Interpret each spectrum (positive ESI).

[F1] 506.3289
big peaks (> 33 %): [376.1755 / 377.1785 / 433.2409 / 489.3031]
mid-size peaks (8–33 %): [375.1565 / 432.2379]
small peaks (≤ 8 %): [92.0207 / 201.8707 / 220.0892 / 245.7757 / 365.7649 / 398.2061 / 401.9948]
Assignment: Mass differences fit NH3 to 489.3031. Best ion formula, uncertain: C29H47NO4P+. The selected precursor is its M+2 isotope peak. Eluted at 5.9 min.

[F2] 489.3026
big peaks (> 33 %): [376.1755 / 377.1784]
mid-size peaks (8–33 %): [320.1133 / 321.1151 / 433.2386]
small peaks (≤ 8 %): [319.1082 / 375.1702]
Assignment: Best ion formula, uncertain: C29H44O4P+. The selected precursor is its M+2 isotope peak. Eluted at 6.0 min.

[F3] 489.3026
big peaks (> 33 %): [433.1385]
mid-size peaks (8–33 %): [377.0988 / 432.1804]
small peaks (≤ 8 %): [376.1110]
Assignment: Best ion formula, uncertain: C29H44O4P+. The selected precursor is its M+2 isotope peak. Eluted at 6.0 min.

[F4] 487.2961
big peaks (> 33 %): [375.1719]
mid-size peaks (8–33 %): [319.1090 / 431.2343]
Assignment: Mass differences fit C4H8 to 431.2343. Fragment formulas: 431.2343 C25H36O4P+, 375.1719 C21H28O4P+, 319.1090 C17H20O4P+. Tentatively CC(C)(C)c1cc2c(c(C(C)(C)C)c1)OP(=O)(O)Oc1c(cc(C(C)(C)C)cc1C(C)(C)C)C2 (C29H43O4P, [M+H]+). Eluted at 6.0 min.
Ranked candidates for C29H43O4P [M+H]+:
- CC(C)(C)c1cc2c(c(C(C)(C)C)c1)OP(=O)(O)Oc1c(cc(C(C)(C)C)cc1C(C)(C)C)C2: 53%
- CC(C)(C)c1ccc2c(C(C)(C)C)c1Cc1c(C(C)(C)C)ccc(c1C(C)(C)C)OP(=O)(O)O2: 4%
- COP1(=O)Oc2c(cc(C(C)(C)C)cc2C(C)(C)C)-c2cc(C(C)(C)C)cc(C(C)(C)C)c2O1: 4%
- CC(C)(C)c1cc2c(c(C(C)(C)C)c1)Cc1c(cc(C(C)(C)C)cc1C(C)(C)C)OP(=O)(O)O2: 4%
- none of these: 35%

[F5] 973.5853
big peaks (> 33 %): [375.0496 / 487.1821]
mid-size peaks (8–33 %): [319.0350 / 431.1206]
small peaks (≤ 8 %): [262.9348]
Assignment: Best ion formula, uncertain: C58H87O8P2+. This scan alone may not settle the call. Eluted at 6.1 min.
Ranked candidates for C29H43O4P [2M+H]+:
- CC(C)(C)c1cc2c(c(C(C)(C)C)c1)OP(=O)(O)Oc1c(cc(C(C)(C)C)cc1C(C)(C)C)C2: 30%
- none of these: 70%

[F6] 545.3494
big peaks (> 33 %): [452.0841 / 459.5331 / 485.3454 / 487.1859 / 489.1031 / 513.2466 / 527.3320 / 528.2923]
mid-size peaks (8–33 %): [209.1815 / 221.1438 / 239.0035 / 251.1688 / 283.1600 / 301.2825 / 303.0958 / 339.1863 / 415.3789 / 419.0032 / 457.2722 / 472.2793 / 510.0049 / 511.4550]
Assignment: Best ion formula, uncertain: C31H50N2O4P+. Another ion of the same compound would help confirm this. Some main peaks are unassigned, so the spectrum may be mixed. Eluted at 6.2 min.

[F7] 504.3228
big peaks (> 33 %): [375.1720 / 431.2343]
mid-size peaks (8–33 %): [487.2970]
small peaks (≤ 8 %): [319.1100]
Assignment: Mass differences fit NH3 to 487.2970. Peaks explained: 487.2970 C29H44O4P+, 431.2343 C25H36O4P+, 375.1720 C21H28O4P+, 319.1100 C17H20O4P+. Best ion formula, uncertain: C29H47NO4P+. Eluted at 6.2 min.
Ranked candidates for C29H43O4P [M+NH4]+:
- CC(C)(C)c1cc2c(c(C(C)(C)C)c1)OP(=O)(O)Oc1c(cc(C(C)(C)C)cc1C(C)(C)C)C2: 47%
- none of these: 53%

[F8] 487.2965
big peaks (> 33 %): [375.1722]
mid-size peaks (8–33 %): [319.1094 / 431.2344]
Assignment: Mass differences fit C4H8 to 431.2344. Fragment formulas: 431.2344 C25H36O4P+, 375.1722 C21H28O4P+, 319.1094 C17H20O4P+. Tentatively CC(C)(C)c1cc2c(c(C(C)(C)C)c1)OP(=O)(O)Oc1c(cc(C(C)(C)C)cc1C(C)(C)C)C2 (C29H43O4P, [M+H]+). Eluted at 6.2 min.
Ranked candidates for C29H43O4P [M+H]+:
- CC(C)(C)c1cc2c(c(C(C)(C)C)c1)OP(=O)(O)Oc1c(cc(C(C)(C)C)cc1C(C)(C)C)C2: 54%
- CC(C)(C)c1ccc2c(C(C)(C)C)c1Cc1c(C(C)(C)C)ccc(c1C(C)(C)C)OP(=O)(O)O2: 4%
- COP1(=O)Oc2c(cc(C(C)(C)C)cc2C(C)(C)C)-c2cc(C(C)(C)C)cc(C(C)(C)C)c2O1: 4%
- CC(C)(C)c1cc2c(c(C(C)(C)C)c1)Cc1c(cc(C(C)(C)C)cc1C(C)(C)C)OP(=O)(O)O2: 4%
- none of these: 34%

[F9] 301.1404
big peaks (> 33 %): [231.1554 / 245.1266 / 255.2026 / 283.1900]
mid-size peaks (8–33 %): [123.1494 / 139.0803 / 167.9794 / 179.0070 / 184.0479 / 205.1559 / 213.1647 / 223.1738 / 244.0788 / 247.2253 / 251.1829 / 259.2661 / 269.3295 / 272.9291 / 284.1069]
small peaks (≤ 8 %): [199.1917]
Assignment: Ion formula C16H22NaO4+; adduct and structure open. Another ion of the same compound would help confirm this. Eluted at 6.2 min.

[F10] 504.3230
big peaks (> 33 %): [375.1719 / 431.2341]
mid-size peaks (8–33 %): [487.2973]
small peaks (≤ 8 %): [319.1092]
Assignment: Mass differences fit NH3 to 487.2973. Assigned ions: 487.2973 C29H44O4P+, 431.2341 C25H36O4P+, 375.1719 C21H28O4P+, 319.1092 C17H20O4P+. Best ion formula, uncertain: C29H47NO4P+. Eluted at 6.3 min.
Ranked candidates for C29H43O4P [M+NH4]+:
- CC(C)(C)c1cc2c(c(C(C)(C)C)c1)OP(=O)(O)Oc1c(cc(C(C)(C)C)cc1C(C)(C)C)C2: 47%
- none of these: 53%

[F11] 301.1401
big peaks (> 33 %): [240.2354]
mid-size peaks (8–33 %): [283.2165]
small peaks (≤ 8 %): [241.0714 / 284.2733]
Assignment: Best ion formula, uncertain: C16H22NaO4+. Another ion of the same compound would help confirm this. Eluted at 6.6 min.

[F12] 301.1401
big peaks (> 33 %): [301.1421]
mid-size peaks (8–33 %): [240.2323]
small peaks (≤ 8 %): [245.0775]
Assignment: Mass differences fit C4H8 to 245.0775. Best ion formula, uncertain: C16H22NaO4+. Another ion of the same compound would help confirm this. Eluted at 6.8 min.

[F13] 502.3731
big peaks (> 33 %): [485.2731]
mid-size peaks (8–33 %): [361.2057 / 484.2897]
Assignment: Ion formula C27H52NO7+; adduct and structure open. This scan alone may not settle the call. Some main peaks are unassigned, so the spectrum may be mixed. Eluted at 6.9 min.

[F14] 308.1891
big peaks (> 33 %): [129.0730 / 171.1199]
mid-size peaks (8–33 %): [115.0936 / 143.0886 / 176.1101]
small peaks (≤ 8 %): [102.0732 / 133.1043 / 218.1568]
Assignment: Ranked ion formulas (unconfirmed): C14H30NO4S+ 0.47. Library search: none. Eluted at 7.1 min.

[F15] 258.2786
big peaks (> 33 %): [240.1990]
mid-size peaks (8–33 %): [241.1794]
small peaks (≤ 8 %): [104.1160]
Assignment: Best ion formula, uncertain: C16H36NO+. Some main peaks are unassigned, so the spectrum may be mixed. Eluted at 7.4 min.

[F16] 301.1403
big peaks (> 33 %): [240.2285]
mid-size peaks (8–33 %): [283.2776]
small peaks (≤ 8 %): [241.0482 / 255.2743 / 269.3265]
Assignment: Ion formula C16H22NaO4+; adduct and structure open. Another ion of the same compound would help confirm this. Eluted at 7.4 min.

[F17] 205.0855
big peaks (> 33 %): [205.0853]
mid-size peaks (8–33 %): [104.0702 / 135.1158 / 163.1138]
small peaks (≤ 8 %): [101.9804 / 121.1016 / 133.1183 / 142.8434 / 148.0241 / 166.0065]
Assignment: Best ion formula, uncertain: C12H13O3+. This scan alone may not settle the call. Eluted at 7.6 min.

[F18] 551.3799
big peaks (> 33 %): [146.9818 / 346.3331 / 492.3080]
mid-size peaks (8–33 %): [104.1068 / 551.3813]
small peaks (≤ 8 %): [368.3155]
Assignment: Mass differences fit C3H9N to 492.3080. Fragments with one fitting formula: 104.1068 C5H14NO+. No confident formula. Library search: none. Eluted at 7.6 min.

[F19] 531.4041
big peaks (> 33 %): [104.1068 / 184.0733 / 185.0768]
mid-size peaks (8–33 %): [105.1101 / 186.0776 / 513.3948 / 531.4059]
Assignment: Mass differences fit H2O to 513.3948. Fragments with one fitting formula: 104.1068 C5H14NO+. No confident formula. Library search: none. Eluted at 7.7 min.

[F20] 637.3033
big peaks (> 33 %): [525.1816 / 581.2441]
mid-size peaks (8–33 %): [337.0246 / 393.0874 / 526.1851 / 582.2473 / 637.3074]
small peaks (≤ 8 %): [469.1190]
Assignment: Mass differences fit C4H8 to 581.2441. Best ion formula, uncertain: C33H51O8P2+. Eluted at 7.8 min.
Ranked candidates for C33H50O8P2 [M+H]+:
- CC(C)(C)c1ccc(OP2(=O)OCC3(CO2)COP(=O)(Oc2ccc(C(C)(C)C)cc2C(C)(C)C)OC3)c(C(C)(C)C)c1: 47%
- none of these: 53%

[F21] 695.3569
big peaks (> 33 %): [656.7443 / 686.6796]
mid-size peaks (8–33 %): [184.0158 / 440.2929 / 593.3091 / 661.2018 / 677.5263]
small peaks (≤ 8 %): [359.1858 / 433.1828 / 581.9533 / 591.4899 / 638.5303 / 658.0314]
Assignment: Best ion formula, uncertain: C35H57N2O8P2+. Another ion of the same compound would help confirm this. Some main peaks are unassigned, so the spectrum may be mixed. Eluted at 7.9 min.

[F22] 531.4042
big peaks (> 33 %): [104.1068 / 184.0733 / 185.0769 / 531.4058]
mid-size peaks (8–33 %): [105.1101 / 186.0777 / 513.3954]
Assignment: Mass differences fit H2O to 513.3954. Fragments with one fitting formula: 104.1068 C5H14NO+. No confident formula. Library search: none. Eluted at 7.9 min.

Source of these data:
Organism or sample type: Homo sapiens
Acquired on: LTQ Velos ETD
This injection: clinical group: undiagnosed disease patient or family member; method: lipidomics LC-MS/MS positive mode; material: cerebrospinal fluid
Data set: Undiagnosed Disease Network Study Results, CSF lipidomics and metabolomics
